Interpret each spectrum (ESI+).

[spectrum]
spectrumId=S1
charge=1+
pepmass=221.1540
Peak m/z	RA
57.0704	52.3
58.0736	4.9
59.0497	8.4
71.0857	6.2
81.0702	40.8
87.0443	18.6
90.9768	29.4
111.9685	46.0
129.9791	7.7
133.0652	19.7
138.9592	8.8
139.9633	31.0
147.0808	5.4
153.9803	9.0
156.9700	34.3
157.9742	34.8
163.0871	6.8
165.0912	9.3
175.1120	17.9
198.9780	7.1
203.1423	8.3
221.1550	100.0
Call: C14H21O2+; most likely C14H20O2 as [M+H]+. No structure assigned. Elutes at 5.3 min.

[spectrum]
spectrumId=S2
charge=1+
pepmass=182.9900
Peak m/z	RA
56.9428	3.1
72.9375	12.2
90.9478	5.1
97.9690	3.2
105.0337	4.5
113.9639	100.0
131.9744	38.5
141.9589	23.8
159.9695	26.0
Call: Likely inorganic or metal-containing ion. Elutes at 8.8 min.

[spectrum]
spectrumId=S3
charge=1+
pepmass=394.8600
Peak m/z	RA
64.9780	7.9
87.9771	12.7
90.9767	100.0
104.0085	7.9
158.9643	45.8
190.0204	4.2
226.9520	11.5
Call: Likely inorganic or metal-containing ion. Elutes at 7.5 min.

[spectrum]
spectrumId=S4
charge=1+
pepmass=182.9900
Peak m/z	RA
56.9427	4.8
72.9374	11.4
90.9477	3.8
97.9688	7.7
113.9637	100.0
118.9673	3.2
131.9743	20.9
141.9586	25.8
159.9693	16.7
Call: Likely inorganic or metal-containing ion. Elutes at 7.7 min.

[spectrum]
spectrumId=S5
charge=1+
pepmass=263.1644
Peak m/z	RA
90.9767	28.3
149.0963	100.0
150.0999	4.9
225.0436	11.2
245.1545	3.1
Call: Ion formula probably C16H23O3+. Another ion of the same compound would help confirm this. Elutes at 5.0 min.

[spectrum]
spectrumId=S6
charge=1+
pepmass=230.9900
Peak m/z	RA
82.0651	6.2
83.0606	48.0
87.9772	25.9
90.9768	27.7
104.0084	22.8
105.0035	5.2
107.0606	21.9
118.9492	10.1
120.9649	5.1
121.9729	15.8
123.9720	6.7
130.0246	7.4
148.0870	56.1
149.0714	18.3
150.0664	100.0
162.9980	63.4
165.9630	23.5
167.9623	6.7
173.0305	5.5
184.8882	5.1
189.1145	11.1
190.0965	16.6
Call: Unassigned. Elutes at 6.8 min.

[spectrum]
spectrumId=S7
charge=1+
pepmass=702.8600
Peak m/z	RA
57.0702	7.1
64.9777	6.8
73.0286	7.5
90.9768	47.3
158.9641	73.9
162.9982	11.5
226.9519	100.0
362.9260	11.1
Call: By mass alone: 73.0286 C3H5O2+, 57.0702 C4H9+. Elutes at 7.3 min.

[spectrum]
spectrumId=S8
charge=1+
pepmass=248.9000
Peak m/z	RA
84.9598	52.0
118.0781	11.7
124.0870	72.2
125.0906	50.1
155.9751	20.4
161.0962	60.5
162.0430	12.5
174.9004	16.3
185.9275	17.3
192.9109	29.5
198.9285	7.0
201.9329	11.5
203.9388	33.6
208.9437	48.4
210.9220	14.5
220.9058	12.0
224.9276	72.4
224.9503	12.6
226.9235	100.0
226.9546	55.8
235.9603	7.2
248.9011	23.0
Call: Likely inorganic or metal-containing ion. Elutes at 7.9 min.

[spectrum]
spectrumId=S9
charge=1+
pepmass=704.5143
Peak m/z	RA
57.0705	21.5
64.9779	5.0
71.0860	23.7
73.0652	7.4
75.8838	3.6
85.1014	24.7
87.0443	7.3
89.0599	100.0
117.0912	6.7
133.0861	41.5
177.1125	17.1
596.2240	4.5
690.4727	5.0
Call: Tentatively CCCCCCCCCCOCCOCCOCCOCCOCCOCCOCCOCCOCCOCCOCCOCCO or a related isomer (C34H70O13, [M+NH4]+). Elutes at 5.2 min.
Chance of each structure for C34H70O13 [M+NH4]+: CCCCCCCCCCOCCOCCOCCOCCOCCOCCOCCOCCOCCOCCOCCOCCO: 0.57 | something else: 0.43

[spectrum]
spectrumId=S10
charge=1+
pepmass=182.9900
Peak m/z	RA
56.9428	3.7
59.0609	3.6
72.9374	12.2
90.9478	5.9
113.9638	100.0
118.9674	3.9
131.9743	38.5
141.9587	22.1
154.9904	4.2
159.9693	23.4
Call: Likely inorganic or metal-containing ion. Elutes at 5.5 min.

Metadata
Acquired on: Q Exactive
Material: water
Run type: medium control
Dataset: ONR RatStudy
Keywords: Sleep Deprivation
